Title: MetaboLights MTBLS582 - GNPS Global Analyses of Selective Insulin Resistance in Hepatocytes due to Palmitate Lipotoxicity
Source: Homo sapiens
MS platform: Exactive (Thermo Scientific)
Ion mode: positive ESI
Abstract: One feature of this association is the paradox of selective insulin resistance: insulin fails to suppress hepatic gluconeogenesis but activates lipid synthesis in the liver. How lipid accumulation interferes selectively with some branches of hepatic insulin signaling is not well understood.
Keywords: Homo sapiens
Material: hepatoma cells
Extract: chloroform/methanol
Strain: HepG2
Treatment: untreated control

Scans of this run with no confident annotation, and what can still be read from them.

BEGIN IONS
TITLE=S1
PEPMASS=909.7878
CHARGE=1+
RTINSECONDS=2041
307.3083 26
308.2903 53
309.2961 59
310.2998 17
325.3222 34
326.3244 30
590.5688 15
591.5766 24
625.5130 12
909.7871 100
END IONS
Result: Tentative composition C57H106NaO6+. Another ion of the same compound would help confirm this. Much of the strong signal is not assigned to this ion.

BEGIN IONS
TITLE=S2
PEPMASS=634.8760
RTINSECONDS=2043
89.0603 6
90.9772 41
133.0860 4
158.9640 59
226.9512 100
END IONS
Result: Likely inorganic or metal-containing ion. (p = 0.80)

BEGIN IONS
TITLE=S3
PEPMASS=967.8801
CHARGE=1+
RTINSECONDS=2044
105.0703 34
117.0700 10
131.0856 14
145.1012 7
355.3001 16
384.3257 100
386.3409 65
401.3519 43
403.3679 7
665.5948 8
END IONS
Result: Fragments with one fitting formula: 131.0856 C10H11+, 117.0700 C9H9+, 105.0703 C8H9+.
